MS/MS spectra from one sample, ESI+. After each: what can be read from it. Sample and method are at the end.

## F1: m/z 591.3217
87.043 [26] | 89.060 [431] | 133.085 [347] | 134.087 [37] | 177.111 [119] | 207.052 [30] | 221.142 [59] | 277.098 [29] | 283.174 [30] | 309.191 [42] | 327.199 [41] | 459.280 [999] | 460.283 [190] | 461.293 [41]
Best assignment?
Tentative composition C25H51O15+. Confidence 0.57. It comes off at 2.7 min.
Peak formulas, by exact mass: 89.060 = C4H9O2+; 133.085 = C6H13O3+; 177.111 = C8H17O4+; 309.191 = C14H29O7+; 327.199 = C14H31O8+; 459.280 = C20H43O11+

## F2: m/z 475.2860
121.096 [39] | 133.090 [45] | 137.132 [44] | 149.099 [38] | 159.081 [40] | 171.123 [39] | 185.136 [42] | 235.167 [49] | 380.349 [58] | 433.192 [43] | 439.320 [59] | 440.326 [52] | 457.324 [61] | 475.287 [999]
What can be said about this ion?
Tentative composition C22H44NaO9+. Another ion of the same compound would help confirm this. It comes off at 4.3 min.

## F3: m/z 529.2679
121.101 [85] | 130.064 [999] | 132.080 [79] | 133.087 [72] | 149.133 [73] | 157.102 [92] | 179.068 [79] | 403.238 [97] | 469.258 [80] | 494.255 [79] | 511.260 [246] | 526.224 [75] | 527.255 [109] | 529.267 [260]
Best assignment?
Tentative composition C32H37N2O5+. Confidence 0.59. It comes off at 4.9 min.
Peak formulas, by exact mass: 121.101 = C9H13+; 130.064 = C9H8N+; 132.080 = C9H10N+; 149.133 = C11H17+; 529.267 = C32H37N2O5+ (precursor)

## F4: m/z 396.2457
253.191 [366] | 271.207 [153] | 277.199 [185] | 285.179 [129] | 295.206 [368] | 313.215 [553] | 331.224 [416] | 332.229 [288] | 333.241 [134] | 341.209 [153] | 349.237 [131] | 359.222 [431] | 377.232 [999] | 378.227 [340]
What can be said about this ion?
Mass differences fit CH2O2 + H2O to 332.229. It comes off at 3.8 min.

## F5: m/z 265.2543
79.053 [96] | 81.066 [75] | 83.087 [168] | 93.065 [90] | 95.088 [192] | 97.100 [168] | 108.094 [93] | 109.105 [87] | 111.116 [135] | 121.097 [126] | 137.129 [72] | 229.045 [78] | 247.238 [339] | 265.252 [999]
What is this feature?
No confident match or formula. It comes off at 7.7 min.

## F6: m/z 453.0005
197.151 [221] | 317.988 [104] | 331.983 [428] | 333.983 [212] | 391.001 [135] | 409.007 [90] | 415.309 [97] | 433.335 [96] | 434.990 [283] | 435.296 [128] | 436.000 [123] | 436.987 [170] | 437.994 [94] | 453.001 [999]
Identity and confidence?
Mass differences fit H2O to 434.990, CO2 to 409.007. It comes off at 4.3 min.

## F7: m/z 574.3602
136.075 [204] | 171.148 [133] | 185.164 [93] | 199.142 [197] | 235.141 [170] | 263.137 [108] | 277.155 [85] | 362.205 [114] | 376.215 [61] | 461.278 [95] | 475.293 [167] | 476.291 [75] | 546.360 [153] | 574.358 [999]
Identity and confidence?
Tentative composition C30H48N5O6+. Class: Carboxylic acids and derivatives. Confidence 0.61. It comes off at 4.6 min.
Peak formulas, by exact mass: 136.075 = C8H10NO+; 171.148 = C9H19N2O+; 185.164 = C10H21N2O+; 199.142 = C10H19N2O2+; 263.137 = C14H19N2O3+; 277.155 = C18H19N3+•; 362.205 = C19H28N3O4+; 376.215 = C15H30N5O6+; 461.278 = C29H37N2O3+; 546.360 = C29H48N5O5+; 574.358 = C30H48N5O6+ (precursor)

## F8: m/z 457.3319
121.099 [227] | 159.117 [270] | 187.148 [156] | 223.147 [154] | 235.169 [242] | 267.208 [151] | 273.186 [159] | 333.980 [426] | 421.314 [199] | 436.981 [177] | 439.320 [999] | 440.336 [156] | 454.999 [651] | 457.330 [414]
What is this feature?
Tentative composition C29H45O4+. Some main peaks are unassigned, so the spectrum may be mixed. It comes off at 4.2 min.

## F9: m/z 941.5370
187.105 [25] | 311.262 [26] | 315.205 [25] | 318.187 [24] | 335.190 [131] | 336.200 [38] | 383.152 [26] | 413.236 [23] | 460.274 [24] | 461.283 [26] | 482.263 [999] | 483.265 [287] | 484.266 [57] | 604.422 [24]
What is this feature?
Likely formula C25H37N3O5 ([2M+Na]+, ion C50H74N6NaO10+). Another ion of the same compound would help confirm this. Confidence 0.89. It comes off at 5.3 min.

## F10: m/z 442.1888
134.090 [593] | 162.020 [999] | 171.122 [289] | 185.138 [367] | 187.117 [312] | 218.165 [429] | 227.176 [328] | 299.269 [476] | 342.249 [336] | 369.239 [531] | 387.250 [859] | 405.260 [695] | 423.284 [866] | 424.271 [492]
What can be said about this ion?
Tentative composition C24H29ClN3O3+. Some main peaks are unassigned, so the spectrum may be mixed. It comes off at 4.2 min.

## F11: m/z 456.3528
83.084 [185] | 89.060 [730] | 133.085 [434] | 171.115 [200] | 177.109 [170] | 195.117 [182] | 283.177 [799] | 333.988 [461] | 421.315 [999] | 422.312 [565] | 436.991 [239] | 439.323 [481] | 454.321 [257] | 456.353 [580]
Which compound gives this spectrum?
Mass differences fit NH3 to 439.323, H2O + NH3 to 421.315. Small ions: 171.115 C13H15+, 89.060 C4H9O2+, 83.084 C6H11+. Commonly read as 89.060 (polyethylene glycol unit), though other structures fit. It comes off at 4.3 min.

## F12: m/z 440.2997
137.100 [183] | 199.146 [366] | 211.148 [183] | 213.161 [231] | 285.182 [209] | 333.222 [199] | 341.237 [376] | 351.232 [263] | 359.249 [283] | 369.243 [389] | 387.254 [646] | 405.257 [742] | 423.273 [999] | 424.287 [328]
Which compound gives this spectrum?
Tentative composition C24H42NO6+. Another ion of the same compound would help confirm this. It comes off at 4.2 min.

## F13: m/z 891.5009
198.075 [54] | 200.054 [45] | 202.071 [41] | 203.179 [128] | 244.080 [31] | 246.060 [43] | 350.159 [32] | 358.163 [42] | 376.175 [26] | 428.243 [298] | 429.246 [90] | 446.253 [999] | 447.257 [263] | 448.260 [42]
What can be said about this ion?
[2M+H]+ of C25H35NO6; best candidate, uncertain: CC=C(C)C1C=CC2CC(C)CC(C)C2C1C(O)=C1C(=O)NC(CC(C)(O)C(=O)O)C1=O. Another ion of the same compound would help confirm this. Confidence 0.52. It comes off at 6.2 min.
Peak formulas, by exact mass: 198.075 = C9H12NO4+; 200.054 = C8H10NO5+; 202.071 = C8H12NO5+; 203.179 = C15H23+; 246.060 = C9H12NO7+; 358.163 = C20H24NO5+; 428.243 = C25H34NO5+

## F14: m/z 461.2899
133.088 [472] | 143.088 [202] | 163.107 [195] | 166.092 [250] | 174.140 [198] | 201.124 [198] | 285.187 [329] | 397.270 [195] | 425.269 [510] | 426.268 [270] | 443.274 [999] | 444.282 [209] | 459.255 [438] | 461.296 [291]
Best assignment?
Ion formula C27H41O6+; adduct and structure open. It comes off at 3.8 min.

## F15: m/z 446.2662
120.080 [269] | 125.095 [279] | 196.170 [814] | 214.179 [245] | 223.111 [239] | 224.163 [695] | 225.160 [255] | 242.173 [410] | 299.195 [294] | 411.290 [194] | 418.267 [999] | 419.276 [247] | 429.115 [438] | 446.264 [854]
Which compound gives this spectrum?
Small ions: 120.080 C8H10N+. Commonly read as 120.080 (phenylalanine immonium), though other structures fit. It comes off at 5.0 min.

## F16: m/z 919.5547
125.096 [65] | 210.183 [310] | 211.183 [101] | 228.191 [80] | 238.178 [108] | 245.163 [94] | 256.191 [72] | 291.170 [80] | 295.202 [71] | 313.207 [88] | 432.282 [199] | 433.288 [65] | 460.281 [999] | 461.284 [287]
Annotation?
Likely formula C25H37N3O5 ([2M+H]+, ion C50H75N6O10+). Another ion of the same compound would help confirm this. Confidence 0.76. It comes off at 5.3 min.
Peak formulas, by exact mass: 125.096 = C8H13O+; 210.183 = C13H24NO+; 238.178 = C14H24NO2+; 245.163 = C15H21N2O+; 291.170 = C16H23N2O3+; 313.207 = C11H29N4O6+

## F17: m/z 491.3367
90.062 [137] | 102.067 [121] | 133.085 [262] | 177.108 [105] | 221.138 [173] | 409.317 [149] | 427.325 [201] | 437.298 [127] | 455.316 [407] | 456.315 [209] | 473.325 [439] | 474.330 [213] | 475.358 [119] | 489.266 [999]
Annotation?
Tentative composition C29H47O6+. It comes off at 4.0 min.

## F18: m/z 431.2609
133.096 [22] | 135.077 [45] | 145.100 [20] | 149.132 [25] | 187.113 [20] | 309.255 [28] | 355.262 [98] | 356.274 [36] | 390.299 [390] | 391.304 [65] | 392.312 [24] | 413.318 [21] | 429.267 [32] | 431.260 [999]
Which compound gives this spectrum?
Ion formula C20H40NaO8+; adduct and structure open. Another ion of the same compound would help confirm this. It comes off at 4.2 min.

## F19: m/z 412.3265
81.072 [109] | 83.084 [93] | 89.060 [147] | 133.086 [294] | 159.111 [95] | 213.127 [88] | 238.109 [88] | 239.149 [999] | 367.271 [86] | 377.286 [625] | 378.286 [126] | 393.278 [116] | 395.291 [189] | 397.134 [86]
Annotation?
Tentative composition C20H46NO7+. Confidence 0.58. It comes off at 4.2 min.
Peak formulas, by exact mass: 83.084 = C6H11+; 89.060 = C4H9O2+; 133.086 = C6H13O3+; 239.149 = C10H23O6+; 377.286 = C20H41O6+
Possible structures for C20H42O7 [M+NH4]+ (probability): CCCCCCCCOCCOCCOCCOCCOCCOCCO: 0.21; CCCCCCCCC(O)COCCOCCOCCOCCOCCO: 0.12; CCCCC(CCC)OCCOCCOCCOCCOCCOCCO: 0.05; none of these: 0.62

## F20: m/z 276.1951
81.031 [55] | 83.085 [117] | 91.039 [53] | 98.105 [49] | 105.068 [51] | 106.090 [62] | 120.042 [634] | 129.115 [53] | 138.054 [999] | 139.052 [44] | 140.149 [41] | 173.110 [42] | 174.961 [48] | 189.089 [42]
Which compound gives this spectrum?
Small ions: 83.085 C6H11+. It comes off at 7.1 min.

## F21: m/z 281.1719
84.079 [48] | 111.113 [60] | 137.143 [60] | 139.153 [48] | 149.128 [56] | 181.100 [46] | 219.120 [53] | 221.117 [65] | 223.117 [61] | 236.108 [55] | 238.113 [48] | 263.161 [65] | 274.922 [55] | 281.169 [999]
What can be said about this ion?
Tentative composition C14H26NaO4+. Another ion of the same compound would help confirm this. It comes off at 4.0 min.

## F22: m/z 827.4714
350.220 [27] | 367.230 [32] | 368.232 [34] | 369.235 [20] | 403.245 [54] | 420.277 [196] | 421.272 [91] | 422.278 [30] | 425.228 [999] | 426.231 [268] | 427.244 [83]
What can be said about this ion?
Likely Dehydrocholic acid, CC(CCC(=O)O)C1CCC2C3C(=O)CC4CC(=O)CCC4(C)C3CC(=O)C12C or a close isomer (C24H34O5, [2M+Na]+). Class: Steroids and steroid derivatives. Another ion of the same compound would help confirm this. Confidence 0.74. It comes off at 4.5 min.
Peak formulas, by exact mass: 421.272 = C28H37O3+

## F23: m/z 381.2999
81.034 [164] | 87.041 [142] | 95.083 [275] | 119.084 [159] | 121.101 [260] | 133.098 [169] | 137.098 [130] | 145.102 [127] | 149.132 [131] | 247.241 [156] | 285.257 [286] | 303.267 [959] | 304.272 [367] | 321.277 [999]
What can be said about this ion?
Tentative composition C23H41O4+. Confidence 0.59. It comes off at 7.3 min.
Peak formulas, by exact mass: 121.101 = C9H13+; 149.132 = C11H17+; 247.241 = C18H31+; 285.257 = C21H33+; 303.267 = C21H35O+; 321.277 = C21H37O2+
Possible structures for C23H40O4 [M+H]+ (probability): Persin, CCCCCC=CCC=CCCCCCCCC(=O)CC(O)COC(C)=O: 0.16; none of these: 0.84

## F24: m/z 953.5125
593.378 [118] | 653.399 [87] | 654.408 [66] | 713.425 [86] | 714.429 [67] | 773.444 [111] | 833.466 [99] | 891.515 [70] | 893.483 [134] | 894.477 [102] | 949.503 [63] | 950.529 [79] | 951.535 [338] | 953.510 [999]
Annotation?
Mass differences fit C6H12O6 to 773.444. It comes off at 7.0 min.

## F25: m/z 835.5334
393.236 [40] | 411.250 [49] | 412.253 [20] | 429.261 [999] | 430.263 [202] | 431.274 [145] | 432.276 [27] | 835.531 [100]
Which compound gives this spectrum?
Tentative composition C48H76NaO10+. Class: Steroids and steroid derivatives. Confidence 0.85. It comes off at 4.8 min.

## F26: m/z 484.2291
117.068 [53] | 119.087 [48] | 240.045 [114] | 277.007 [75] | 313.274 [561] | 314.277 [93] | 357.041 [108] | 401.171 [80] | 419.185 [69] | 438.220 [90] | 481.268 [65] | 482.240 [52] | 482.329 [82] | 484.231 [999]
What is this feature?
Mass differences fit CH2O2 to 438.220. It comes off at 5.5 min.

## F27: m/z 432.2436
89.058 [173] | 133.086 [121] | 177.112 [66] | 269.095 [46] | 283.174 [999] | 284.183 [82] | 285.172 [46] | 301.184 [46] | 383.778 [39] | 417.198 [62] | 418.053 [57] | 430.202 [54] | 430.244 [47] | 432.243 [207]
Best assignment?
Small ions: 133.086 C6H13O3+, 89.058 C4H9O2+. Commonly read as 89.058 (polyethylene glycol unit), though other structures fit. It comes off at 2.3 min.

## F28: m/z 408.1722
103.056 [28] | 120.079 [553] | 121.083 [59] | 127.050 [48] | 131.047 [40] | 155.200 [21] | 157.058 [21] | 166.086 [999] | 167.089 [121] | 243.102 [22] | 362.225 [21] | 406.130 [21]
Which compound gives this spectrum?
Likely formula C19H25N3O7 ([M+H]+, ion C19H26N3O7+). Confidence 0.74. It comes off at 0.7 min.
Peak formulas, by exact mass: 120.079 = C8H10N+; 127.050 = C5H7N2O2+; 166.086 = C9H12NO2+

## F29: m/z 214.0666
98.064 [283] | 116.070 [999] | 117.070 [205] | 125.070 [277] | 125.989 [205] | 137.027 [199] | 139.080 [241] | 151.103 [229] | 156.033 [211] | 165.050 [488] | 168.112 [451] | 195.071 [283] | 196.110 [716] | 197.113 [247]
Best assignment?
Small ions: 116.070 C5H10NO2+. It comes off at 0.6 min.

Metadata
Source: Homo sapiens
Instrument: maXis
Study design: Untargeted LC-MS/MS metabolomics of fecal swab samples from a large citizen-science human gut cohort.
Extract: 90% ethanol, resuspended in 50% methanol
Material: feces
Clinical group: unhealthy (not otherwise specified)
Data set: AmericanGut3K dataset
Accession: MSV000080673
